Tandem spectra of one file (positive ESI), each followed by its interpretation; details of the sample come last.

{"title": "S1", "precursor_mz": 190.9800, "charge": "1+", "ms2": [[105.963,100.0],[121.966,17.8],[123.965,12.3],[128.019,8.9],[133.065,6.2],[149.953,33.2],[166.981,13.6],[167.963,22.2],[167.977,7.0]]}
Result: Reads as inorganic or metal-containing ion. Eluted at 253 s.

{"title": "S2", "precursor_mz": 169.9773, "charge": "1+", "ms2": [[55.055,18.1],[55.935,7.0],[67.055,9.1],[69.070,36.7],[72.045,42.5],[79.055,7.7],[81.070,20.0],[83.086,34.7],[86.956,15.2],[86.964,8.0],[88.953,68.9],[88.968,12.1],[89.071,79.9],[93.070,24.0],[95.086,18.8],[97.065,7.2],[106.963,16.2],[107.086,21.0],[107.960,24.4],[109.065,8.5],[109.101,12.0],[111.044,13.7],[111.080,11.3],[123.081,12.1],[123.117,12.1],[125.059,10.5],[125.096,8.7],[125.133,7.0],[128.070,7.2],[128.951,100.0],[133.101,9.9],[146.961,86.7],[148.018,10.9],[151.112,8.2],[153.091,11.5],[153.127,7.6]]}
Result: No confident formula. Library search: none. Eluted at 254 s.

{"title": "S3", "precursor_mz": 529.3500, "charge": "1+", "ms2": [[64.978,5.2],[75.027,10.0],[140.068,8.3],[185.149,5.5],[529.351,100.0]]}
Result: Ion formula probably C32H49O6+. A better scan would help confirm this. Eluted at 254 s.

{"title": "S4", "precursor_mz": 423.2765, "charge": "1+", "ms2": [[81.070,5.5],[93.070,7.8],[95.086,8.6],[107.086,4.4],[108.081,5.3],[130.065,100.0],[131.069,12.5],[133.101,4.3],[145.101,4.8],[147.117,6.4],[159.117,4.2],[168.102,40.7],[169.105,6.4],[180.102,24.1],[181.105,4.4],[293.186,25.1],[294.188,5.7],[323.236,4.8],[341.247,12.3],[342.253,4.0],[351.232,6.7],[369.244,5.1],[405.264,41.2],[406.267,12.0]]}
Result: Ion formula probably C24H39O6+. A better scan would help confirm this. Some main peaks are unassigned, so the spectrum may be mixed. Eluted at 255 s.

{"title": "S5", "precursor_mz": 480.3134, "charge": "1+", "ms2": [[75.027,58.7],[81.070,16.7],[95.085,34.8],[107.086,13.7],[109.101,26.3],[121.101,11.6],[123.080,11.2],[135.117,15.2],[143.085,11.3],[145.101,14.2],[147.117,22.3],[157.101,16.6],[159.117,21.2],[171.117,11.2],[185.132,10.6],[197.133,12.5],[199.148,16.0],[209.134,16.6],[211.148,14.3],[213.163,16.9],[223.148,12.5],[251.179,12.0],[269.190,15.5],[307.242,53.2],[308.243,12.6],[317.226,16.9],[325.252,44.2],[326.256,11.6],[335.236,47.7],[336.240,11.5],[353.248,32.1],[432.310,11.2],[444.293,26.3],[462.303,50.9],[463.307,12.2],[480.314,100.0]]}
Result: Likely formula C27H45NO4S ([M+H]+, ion C27H46NO4S+). A better scan would help confirm this. Eluted at 257 s.
Assigned peaks: m/z 75.027 C3H7S+; m/z 81.070 C6H9+; m/z 95.085 C7H11+; m/z 107.086 C8H11+; m/z 109.101 C8H13+; m/z 121.101 C9H13+; m/z 123.080 C8H11O+; m/z 135.117 C10H15+; m/z 143.085 C11H11+; m/z 145.101 C11H13+; m/z 147.117 C11H15+; m/z 157.101 C12H13+; m/z 159.117 C12H15+; m/z 171.117 C13H15+; m/z 185.132 C14H17+; m/z 197.133 C15H17+; m/z 199.148 C15H19+; m/z 209.134 C16H17+; m/z 211.148 C16H19+; m/z 213.163 C16H21+; m/z 223.148 C17H19+; m/z 251.179 C19H23+; m/z 269.190 C19H25O+; m/z 317.226 C24H29+; m/z 325.252 C23H33O+; m/z 335.236 C24H31O+; m/z 353.248 C24H33O2+; m/z 432.310 C26H42NO4+ loss of CH4S; m/z 444.293 C27H42NO2S+ loss of 2 H2O; m/z 462.303 C27H44NO3S+ loss of H2O; m/z 480.314 C27H46NO4S+ precursor
Structure candidates for C27H45NO4S [M+H]+, most likely first: CSCCNC(=O)C=CC(C)C1CCC2C3C(O)C(O)C4CC(O)CCC4(C)C3CCC12C (in silico): 9%; CSCCNC(=O)CC=C(C)C1CCC2C3C(O)CC4CC(O)CCC4(C)C3CC(O)C12C (in silico): 4%; something else: 87%

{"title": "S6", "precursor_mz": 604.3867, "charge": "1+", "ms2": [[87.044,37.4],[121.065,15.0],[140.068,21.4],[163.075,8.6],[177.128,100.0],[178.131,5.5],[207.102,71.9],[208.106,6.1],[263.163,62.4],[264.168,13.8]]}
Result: Likely Cc1cc(CCC(=O)OCCOCCOCCOC(=O)CCc2cc(C)c(O)c(C(C)(C)C)c2)cc(C(C)(C)C)c1O (C34H50O8, [M+NH4]+). Eluted at 257 s.
Assigned peaks: m/z 87.044 C4H7O2+; m/z 121.065 C8H9O+; m/z 163.075 C10H11O2+; m/z 177.128 C12H17O+; m/z 207.102 C12H15O3+; m/z 263.163 C16H23O3+
Structure candidates for C34H50O8 [M+NH4]+, most likely first: Cc1cc(CCC(=O)OCCOCCOCCOC(=O)CCc2cc(C)c(O)c(C(C)(C)C)c2)cc(C(C)(C)C)c1O: 85%; something else: 15%

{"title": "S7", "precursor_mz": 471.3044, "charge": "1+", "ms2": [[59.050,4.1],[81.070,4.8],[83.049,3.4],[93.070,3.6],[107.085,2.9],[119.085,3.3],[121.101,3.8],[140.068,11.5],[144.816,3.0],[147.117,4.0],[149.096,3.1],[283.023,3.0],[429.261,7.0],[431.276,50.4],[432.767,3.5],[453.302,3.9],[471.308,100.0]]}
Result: Ion formula probably C27H44NaO5+. A better scan would help confirm this. Eluted at 258 s.
Assigned peaks: m/z 59.050 C3H7O+; m/z 81.070 C6H9+; m/z 83.049 C5H7O+; m/z 93.070 C7H9+; m/z 107.085 C8H11+; m/z 119.085 C9H11+; m/z 121.101 C9H13+; m/z 147.117 C11H15+; m/z 149.096 C10H13O+; m/z 429.261 C24H38NaO5+ loss of C3H6; m/z 471.308 C27H44NaO5+ precursor

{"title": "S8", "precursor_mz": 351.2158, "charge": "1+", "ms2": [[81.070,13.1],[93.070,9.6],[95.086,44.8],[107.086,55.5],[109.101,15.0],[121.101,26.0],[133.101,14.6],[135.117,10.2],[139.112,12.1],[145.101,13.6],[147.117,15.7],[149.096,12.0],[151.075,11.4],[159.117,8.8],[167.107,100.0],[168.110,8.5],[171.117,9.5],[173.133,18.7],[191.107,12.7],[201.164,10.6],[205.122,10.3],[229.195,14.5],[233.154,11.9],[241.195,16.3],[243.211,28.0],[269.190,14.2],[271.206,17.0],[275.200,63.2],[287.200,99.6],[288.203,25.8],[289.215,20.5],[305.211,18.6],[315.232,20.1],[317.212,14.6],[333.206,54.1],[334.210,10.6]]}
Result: Ion formula C20H31O5+; adduct and structure open. A better scan would help confirm this. Eluted at 259 s.
Assigned peaks: m/z 81.070 C6H9+; m/z 93.070 C7H9+; m/z 95.086 C7H11+; m/z 107.086 C8H11+; m/z 109.101 C8H13+; m/z 121.101 C9H13+; m/z 133.101 C10H13+; m/z 135.117 C10H15+; m/z 139.112 C9H15O+; m/z 145.101 C11H13+; m/z 147.117 C11H15+; m/z 149.096 C10H13O+; m/z 151.075 C9H11O2+; m/z 159.117 C12H15+; m/z 167.107 C10H15O2+; m/z 171.117 C13H15+; m/z 173.133 C13H17+; m/z 191.107 C12H15O2+; m/z 201.164 C15H21+; m/z 205.122 C13H17O2+; m/z 229.195 C17H25+; m/z 233.154 C15H21O2+; m/z 241.195 C18H25+; m/z 243.211 C18H27+; m/z 269.190 C19H25O+ loss of CH6O4; m/z 271.206 C19H27O+ loss of CH4O4; m/z 275.200 C18H27O2+ loss of C2H4O3; m/z 287.200 C19H27O2+ loss of CH2O2 + H2O; m/z 289.215 C19H29O2+ loss of CH2O3; m/z 305.211 C19H29O3+ loss of CH2O2; m/z 333.206 C20H29O4+ loss of H2O

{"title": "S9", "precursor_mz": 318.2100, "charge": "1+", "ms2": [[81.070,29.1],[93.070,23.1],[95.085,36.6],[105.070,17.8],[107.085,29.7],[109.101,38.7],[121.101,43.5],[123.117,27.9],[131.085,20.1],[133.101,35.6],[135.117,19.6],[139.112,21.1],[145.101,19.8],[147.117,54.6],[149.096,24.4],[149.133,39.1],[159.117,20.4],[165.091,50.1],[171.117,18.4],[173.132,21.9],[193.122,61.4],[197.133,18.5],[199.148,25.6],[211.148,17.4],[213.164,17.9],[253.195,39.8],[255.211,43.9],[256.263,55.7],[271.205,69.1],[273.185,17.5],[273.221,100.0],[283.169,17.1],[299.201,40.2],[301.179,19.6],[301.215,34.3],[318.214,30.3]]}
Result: Fragments with one fitting formula: 123.117 C9H15+, 109.101 C8H13+, 107.085 C8H11+, 105.070 C8H9+, 95.085 C7H11+, 93.070 C7H9+, 81.070 C6H9+. No confident formula. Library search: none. Eluted at 259 s.

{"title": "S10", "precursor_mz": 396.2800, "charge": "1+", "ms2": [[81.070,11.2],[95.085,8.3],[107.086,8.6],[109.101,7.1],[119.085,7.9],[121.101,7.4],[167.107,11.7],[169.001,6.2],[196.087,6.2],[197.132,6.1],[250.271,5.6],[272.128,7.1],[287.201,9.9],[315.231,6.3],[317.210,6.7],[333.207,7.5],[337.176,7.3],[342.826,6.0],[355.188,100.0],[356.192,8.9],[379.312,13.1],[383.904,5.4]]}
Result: Fragments with one fitting formula: 121.101 C9H13+, 119.085 C9H11+, 109.101 C8H13+, 107.086 C8H11+, 95.085 C7H11+, 81.070 C6H9+. No confident formula. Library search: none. Eluted at 260 s.

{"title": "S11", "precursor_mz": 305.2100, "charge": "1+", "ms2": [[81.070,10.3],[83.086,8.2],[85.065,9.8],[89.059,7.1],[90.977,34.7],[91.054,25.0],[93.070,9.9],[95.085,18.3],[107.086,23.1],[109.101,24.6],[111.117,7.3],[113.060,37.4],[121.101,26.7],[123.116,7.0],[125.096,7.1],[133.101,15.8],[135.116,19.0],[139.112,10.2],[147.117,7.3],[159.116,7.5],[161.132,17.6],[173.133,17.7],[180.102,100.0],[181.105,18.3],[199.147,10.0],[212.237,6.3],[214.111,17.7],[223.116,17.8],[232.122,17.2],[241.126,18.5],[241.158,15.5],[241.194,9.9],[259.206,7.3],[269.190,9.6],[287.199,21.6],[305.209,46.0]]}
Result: Ion formula C19H29O3+; adduct and structure open. Eluted at 262 s.
Assigned peaks: m/z 81.070 C6H9+; m/z 83.086 C6H11+; m/z 85.065 C5H9O+; m/z 91.054 C7H7+; m/z 93.070 C7H9+; m/z 95.085 C7H11+; m/z 107.086 C8H11+; m/z 109.101 C8H13+; m/z 111.117 C8H15+; m/z 113.060 C6H9O2+; m/z 121.101 C9H13+; m/z 123.116 C9H15+; m/z 125.096 C8H13O+; m/z 133.101 C10H13+; m/z 135.116 C10H15+; m/z 139.112 C9H15O+; m/z 147.117 C11H15+; m/z 159.116 C12H15+; m/z 161.132 C12H17+; m/z 173.133 C13H17+; m/z 199.147 C15H19+; m/z 241.158 C17H21O+ loss of C2H8O2; m/z 241.194 C18H25+ loss of CH2O2 + H2O; m/z 259.206 C18H27O+ loss of CH2O2; m/z 269.190 C19H25O+ loss of 2 H2O; m/z 287.199 C19H27O2+ loss of H2O; m/z 305.209 C19H29O3+ precursor
Structure candidates for C19H28O3 [M+H]+, most likely first: 11-Ketoandrosterone, CC12CC(=O)C3C(CCC4CC(O)CCC43C)C1CCC2=O: 10%; CC12CCC3C(C(=O)CC4CCC(=O)CC43C)C1CCC2O: 4%; something else: 86%

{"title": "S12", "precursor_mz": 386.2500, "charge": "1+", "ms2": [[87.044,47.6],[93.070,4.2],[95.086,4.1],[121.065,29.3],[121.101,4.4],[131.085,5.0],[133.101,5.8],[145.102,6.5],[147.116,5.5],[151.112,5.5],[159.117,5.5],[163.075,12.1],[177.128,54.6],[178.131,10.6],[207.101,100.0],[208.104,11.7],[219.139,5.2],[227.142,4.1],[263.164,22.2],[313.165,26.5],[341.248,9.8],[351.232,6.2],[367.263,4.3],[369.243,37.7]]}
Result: Fragments with one fitting formula: 159.117 C12H15+, 147.116 C11H15+, 145.102 C11H13+, 133.101 C10H13+, 87.044 C4H7O2+. No confident formula. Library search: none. Eluted at 263 s.

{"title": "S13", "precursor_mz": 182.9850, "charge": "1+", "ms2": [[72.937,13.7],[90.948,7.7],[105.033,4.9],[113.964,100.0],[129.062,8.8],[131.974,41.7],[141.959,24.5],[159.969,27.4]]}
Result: Reads as inorganic or metal-containing ion. Eluted at 264 s.

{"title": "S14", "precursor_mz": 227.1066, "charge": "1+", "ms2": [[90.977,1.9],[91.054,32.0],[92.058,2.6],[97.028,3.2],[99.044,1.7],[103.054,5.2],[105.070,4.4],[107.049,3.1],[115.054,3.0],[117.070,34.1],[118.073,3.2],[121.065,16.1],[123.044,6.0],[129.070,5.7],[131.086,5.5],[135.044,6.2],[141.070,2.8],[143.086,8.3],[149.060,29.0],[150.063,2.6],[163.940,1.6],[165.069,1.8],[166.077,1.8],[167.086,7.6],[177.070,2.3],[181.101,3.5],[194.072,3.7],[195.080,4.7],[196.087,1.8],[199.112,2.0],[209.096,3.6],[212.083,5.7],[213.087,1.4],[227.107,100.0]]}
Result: [M+H]+ of C15H14O2; best candidate, uncertain: Pinosylvin methyl ether, COc1cc(O)cc(C=Cc2ccccc2)c1. Eluted at 265 s.
Assigned peaks: m/z 91.054 C7H7+; m/z 97.028 C5H5O2+; m/z 99.044 C5H7O2+; m/z 103.054 C8H7+; m/z 105.070 C8H9+; m/z 107.049 C7H7O+; m/z 115.054 C9H7+; m/z 117.070 C9H9+; m/z 121.065 C8H9O+; m/z 123.044 C7H7O2+; m/z 129.070 C10H9+ loss of C5H6O2; m/z 131.086 C10H11+ loss of C5H4O2; m/z 135.044 C8H7O2+ loss of C7H8; m/z 141.070 C11H9+ loss of C4H6O2; m/z 143.086 C11H11+ loss of C4H4O2; m/z 149.060 C9H9O2+ loss of C6H6; m/z 165.069 C13H9+ loss of C2H6O2; m/z 167.086 C13H11+ loss of C2H4O2; m/z 177.070 C14H9+ loss of CH6O2; m/z 181.101 C14H13+ loss of CH2O2; m/z 194.072 C14H10O+•; m/z 195.080 C14H11O+ loss of CH4O; m/z 199.112 C14H15O+ loss of CO; m/z 209.096 C15H13O+ loss of H2O; m/z 212.083 C14H12O2+•; m/z 227.107 C15H15O2+ precursor
Structure candidates for C15H14O2 [M+H]+, most likely first: Pinosylvin methyl ether, COc1cc(O)cc(C=Cc2ccccc2)c1: 65%; C=C1C(OC)=CC(=O)C1C=Cc1ccccc1: 4%; 5-methoxy-2-[(E)-2-phenylethenyl]phenol, COc1ccc(C=Cc2ccccc2)c(O)c1: 3%; something else: 28%

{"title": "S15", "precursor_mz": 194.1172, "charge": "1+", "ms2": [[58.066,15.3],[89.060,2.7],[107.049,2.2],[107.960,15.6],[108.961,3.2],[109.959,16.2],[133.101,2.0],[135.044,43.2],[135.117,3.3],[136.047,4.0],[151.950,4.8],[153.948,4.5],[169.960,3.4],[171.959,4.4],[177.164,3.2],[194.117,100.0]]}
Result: Likely formula C11H15NO2 ([M+H]+, ion C11H16NO2+). Eluted at 266 s.
Assigned peaks: m/z 58.066 C3H8N+; m/z 107.049 C7H7O+ loss of C4H9NO; m/z 133.101 C10H13+ loss of CH3NO2; m/z 135.044 C8H7O2+ loss of C3H9N; m/z 135.117 C10H15+ loss of CHNO2; m/z 194.117 C11H16NO2+ precursor

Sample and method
Sample origin: Rattus norvegicus
Acquired on: Q Exactive
Study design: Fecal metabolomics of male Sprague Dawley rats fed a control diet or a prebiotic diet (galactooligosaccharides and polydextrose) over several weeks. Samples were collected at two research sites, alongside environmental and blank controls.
Run details: material: feces
Study: ONR RatStudy
Tags: Sleep Deprivation
